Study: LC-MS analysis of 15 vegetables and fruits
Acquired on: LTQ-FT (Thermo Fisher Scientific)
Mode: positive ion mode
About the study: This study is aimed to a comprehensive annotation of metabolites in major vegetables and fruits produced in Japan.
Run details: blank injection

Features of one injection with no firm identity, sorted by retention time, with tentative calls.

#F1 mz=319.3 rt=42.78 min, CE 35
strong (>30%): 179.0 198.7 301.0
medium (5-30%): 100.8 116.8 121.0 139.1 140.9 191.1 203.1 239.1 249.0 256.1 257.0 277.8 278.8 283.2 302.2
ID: Best ion formula, uncertain: C18H39O4+. This spectrum alone may not be enough to confirm it.

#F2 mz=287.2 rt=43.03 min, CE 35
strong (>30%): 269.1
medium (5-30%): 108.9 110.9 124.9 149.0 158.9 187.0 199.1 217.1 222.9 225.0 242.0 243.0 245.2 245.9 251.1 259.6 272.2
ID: Best ion formula, uncertain: C16H31O4+. This spectrum alone may not be enough to confirm it.

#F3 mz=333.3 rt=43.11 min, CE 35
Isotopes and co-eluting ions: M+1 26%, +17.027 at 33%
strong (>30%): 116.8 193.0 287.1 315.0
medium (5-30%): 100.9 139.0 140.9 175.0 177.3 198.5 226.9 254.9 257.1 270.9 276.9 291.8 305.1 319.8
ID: Best ion formula, uncertain: C19H41O4+. This spectrum alone may not be enough to confirm it.

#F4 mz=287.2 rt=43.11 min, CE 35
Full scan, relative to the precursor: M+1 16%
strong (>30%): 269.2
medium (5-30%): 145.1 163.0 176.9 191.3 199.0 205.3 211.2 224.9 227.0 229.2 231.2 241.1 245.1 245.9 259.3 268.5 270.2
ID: Best ion formula, uncertain: C16H31O4+. This spectrum alone may not be enough to confirm it.

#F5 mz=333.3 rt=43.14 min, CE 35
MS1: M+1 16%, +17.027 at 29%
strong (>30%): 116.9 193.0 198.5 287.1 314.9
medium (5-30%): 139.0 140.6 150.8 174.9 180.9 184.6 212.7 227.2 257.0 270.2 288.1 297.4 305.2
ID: Best ion formula, uncertain: C19H41O4+. This spectrum alone may not be enough to confirm it.

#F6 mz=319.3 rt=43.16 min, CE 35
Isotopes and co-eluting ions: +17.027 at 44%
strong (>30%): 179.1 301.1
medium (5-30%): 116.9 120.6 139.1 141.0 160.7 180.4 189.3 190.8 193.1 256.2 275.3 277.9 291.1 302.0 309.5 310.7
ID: Best ion formula, uncertain: C18H39O4+. This spectrum alone may not be enough to confirm it.

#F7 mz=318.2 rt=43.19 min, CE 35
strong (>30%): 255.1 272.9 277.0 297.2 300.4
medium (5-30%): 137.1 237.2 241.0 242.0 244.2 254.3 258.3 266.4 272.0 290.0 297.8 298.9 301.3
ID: Best ion formula, uncertain: C15H28NO6+. This spectrum alone may not be enough to confirm it.

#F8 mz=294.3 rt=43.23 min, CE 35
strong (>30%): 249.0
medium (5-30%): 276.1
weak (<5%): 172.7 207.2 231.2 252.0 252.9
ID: Best ion formula, uncertain: C15H36NO4+. This spectrum alone may not be enough to confirm it.

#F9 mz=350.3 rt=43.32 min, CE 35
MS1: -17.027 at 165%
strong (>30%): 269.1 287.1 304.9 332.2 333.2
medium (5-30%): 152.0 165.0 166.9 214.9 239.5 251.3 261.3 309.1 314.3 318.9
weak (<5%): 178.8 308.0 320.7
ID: Best ion formula, uncertain: C19H44NO4+. This spectrum alone may not be enough to confirm it.

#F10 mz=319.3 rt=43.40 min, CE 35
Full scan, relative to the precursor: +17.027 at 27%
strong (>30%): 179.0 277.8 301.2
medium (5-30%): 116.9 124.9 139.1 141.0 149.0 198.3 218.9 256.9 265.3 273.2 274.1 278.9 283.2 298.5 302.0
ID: Best ion formula, uncertain: C18H39O4+. This spectrum alone may not be enough to confirm it.

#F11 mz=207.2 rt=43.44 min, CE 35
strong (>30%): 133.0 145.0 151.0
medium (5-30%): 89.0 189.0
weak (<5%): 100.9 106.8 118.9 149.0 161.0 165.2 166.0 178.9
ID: Best ion formula, uncertain: C10H23O4+. This spectrum alone may not be enough to confirm it.

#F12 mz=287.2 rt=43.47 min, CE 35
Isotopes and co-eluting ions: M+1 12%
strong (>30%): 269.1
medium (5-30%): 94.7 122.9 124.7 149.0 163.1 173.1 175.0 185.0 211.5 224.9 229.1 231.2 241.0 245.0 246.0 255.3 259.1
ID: Best ion formula, uncertain: C16H31O4+. This spectrum alone may not be enough to confirm it.

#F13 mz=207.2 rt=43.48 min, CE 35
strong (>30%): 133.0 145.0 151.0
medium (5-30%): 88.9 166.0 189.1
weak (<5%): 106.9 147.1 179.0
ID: Best ion formula, uncertain: C10H23O4+. This spectrum alone may not be enough to confirm it. The spectrum may be mixed.

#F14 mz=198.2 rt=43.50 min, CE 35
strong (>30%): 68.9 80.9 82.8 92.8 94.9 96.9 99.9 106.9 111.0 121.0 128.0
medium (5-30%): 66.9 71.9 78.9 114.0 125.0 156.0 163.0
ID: Best ion formula, uncertain: C12H24NO+. This spectrum alone may not be enough to confirm it.

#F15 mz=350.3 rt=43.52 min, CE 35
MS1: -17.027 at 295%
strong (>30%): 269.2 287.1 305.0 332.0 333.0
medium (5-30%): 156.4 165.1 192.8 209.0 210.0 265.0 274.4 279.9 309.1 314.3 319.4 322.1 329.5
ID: Best ion formula, uncertain: C19H44NO4+. This spectrum alone may not be enough to confirm it.

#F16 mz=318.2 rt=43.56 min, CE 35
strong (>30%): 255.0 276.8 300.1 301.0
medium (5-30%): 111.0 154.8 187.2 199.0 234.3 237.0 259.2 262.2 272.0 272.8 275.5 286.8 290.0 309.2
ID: Best ion formula, uncertain: C15H28NO6+. This spectrum alone may not be enough to confirm it.

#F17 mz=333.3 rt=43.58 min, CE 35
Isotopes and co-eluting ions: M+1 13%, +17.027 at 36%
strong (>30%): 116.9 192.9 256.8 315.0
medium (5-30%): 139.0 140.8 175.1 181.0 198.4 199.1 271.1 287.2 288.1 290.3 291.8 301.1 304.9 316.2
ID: Best ion formula, uncertain: C19H41O4+. This spectrum alone may not be enough to confirm it.

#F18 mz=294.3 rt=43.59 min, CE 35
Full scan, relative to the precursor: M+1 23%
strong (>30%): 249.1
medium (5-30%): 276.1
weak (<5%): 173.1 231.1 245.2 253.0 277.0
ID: Best ion formula, uncertain: C15H36NO4+. This spectrum alone may not be enough to confirm it.

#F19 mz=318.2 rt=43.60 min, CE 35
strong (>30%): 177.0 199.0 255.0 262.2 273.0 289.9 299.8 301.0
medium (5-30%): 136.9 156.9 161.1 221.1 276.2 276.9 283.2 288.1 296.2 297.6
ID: Best ion formula, uncertain: C15H28NO6+. This spectrum alone may not be enough to confirm it.

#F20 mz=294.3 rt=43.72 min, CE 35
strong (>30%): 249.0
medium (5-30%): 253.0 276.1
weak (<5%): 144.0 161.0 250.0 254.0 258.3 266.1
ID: Best ion formula, uncertain: C15H36NO4+. This spectrum alone may not be enough to confirm it.

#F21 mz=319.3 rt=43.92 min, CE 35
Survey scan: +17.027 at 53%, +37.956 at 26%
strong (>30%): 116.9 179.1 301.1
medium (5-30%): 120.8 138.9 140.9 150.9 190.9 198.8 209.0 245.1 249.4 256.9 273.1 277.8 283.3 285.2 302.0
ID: Best ion formula, uncertain: C18H39O4+. This spectrum alone may not be enough to confirm it.

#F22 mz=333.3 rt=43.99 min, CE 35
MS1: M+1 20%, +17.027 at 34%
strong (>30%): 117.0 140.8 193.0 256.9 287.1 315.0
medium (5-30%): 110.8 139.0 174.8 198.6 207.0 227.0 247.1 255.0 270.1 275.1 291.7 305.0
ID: Best ion formula, uncertain: C19H41O4+. This spectrum alone may not be enough to confirm it.

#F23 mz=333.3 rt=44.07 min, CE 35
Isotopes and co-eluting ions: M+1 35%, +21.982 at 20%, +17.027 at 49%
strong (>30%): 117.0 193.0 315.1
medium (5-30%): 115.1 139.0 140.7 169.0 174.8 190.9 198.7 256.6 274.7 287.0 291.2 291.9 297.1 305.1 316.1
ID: Best ion formula, uncertain: C19H41O4+. This spectrum alone may not be enough to confirm it.

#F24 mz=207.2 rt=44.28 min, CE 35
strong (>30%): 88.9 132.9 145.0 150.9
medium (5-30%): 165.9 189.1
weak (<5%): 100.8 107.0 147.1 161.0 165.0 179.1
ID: Best ion formula, uncertain: C10H23O4+. This spectrum alone may not be enough to confirm it.

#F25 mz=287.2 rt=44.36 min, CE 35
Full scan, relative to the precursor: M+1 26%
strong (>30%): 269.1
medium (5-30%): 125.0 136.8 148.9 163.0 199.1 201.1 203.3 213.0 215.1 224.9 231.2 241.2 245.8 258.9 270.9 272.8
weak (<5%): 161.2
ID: Best ion formula, uncertain: C16H31O4+. This spectrum alone may not be enough to confirm it.
